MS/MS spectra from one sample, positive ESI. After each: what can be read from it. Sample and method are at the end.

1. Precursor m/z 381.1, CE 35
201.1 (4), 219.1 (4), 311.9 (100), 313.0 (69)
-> Likely inorganic or metal-containing ion. This scan alone may not settle the call. Retention 456 s.

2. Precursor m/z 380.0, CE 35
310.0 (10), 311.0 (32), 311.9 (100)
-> Likely inorganic or metal-containing ion. This scan alone may not settle the call. Retention 556 s.

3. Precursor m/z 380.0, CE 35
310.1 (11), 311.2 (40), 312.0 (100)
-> Likely inorganic or metal-containing ion. This scan alone may not settle the call. Retention 549 s.

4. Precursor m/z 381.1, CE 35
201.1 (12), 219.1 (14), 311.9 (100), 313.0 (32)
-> Likely inorganic or metal-containing ion. This scan alone may not settle the call. Retention 419 s.

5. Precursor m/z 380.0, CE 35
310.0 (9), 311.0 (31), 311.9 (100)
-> Likely inorganic or metal-containing ion. This scan alone may not settle the call. Retention 553 s.

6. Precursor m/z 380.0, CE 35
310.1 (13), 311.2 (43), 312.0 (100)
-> Likely inorganic or metal-containing ion. This scan alone may not settle the call. Retention 545 s.

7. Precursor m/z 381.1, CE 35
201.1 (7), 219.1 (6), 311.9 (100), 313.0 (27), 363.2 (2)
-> Likely inorganic or metal-containing ion. This scan alone may not settle the call. Retention 427 s.

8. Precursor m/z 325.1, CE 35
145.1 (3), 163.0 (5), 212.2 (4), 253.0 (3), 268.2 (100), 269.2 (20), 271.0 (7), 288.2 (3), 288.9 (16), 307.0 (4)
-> Best ion formula, uncertain: C12H21O10+. The call may need more than this one scan. Retention 424 s.

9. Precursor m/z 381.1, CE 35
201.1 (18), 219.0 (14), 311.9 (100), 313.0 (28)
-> Likely inorganic or metal-containing ion. This scan alone may not settle the call. Retention 414 s.

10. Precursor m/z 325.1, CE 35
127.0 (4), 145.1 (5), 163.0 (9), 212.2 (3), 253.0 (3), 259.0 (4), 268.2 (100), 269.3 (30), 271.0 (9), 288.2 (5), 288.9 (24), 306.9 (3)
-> Best ion formula, uncertain: C12H21O10+. The call may need more than this one scan. Retention 416 s.

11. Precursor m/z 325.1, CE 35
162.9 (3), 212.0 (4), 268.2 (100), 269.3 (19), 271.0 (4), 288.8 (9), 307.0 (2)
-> Best ion formula, uncertain: C12H21O10+. The call may need more than this one scan. Retention 420 s.

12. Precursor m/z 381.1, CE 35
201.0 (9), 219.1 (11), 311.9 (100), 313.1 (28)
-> Likely inorganic or metal-containing ion. This scan alone may not settle the call. Retention 421 s.

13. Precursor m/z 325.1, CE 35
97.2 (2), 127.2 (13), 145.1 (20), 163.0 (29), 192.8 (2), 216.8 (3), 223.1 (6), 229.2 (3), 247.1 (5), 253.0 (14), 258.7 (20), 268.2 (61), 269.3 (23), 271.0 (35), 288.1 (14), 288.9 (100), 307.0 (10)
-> Best ion formula, uncertain: C12H21O10+. The call may need more than this one scan. Retention 410 s.

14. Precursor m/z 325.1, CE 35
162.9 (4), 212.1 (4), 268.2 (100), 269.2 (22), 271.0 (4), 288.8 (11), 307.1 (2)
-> Best ion formula, uncertain: C12H21O10+. The call may need more than this one scan. Retention 418 s.

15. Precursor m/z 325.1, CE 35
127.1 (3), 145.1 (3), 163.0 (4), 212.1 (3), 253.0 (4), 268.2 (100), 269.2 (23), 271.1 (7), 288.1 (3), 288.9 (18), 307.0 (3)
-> Best ion formula, uncertain: C12H21O10+. The call may need more than this one scan. Retention 425 s.

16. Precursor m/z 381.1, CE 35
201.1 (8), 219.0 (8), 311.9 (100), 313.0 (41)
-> Likely inorganic or metal-containing ion. This scan alone may not settle the call. Retention 426 s.

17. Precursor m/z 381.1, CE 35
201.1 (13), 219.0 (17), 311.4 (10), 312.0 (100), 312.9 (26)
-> Likely inorganic or metal-containing ion. This scan alone may not settle the call. Retention 411 s.

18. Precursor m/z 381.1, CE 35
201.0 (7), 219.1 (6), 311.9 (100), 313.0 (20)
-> Likely inorganic or metal-containing ion. This scan alone may not settle the call. Retention 428 s.

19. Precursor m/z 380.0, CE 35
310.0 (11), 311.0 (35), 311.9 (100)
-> Likely inorganic or metal-containing ion. This scan alone may not settle the call. Retention 547 s.

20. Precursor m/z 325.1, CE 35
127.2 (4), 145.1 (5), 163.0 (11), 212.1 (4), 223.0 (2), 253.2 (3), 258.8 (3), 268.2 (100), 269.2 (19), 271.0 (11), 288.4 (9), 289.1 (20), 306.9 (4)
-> Best ion formula, uncertain: C12H21O10+. The call may need more than this one scan. Retention 414 s.

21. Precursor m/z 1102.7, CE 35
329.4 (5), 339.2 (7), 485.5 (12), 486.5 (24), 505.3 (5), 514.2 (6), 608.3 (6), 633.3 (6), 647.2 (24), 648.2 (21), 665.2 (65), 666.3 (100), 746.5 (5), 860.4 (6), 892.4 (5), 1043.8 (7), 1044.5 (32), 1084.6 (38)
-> Best ion formula, uncertain: C56H100N3O18+. The call may need more than this one scan. Retention 543 s.

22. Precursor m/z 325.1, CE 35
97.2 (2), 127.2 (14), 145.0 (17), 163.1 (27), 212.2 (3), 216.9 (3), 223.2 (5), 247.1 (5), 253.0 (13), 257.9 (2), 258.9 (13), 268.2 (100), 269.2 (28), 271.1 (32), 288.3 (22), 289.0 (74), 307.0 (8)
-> Best ion formula, uncertain: C12H21O10+. The call may need more than this one scan. Retention 412 s.

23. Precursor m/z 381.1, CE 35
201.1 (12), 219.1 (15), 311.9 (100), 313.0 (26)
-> Likely inorganic or metal-containing ion. This scan alone may not settle the call. Retention 413 s.

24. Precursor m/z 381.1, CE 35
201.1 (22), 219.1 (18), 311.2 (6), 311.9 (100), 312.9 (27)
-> Likely inorganic or metal-containing ion. This scan alone may not settle the call. Retention 417 s.

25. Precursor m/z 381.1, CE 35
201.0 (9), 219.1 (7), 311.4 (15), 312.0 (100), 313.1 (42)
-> Likely inorganic or metal-containing ion. This scan alone may not settle the call. Retention 424 s.

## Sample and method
Organism listed for the study: Spinacia oleracea
MS platform: LTQ-FT (Thermo Fisher Scientific)
Sample: cultivar: Kanaji; organism: Spinacia oleracea; tissue: leaf; treatment: normal film
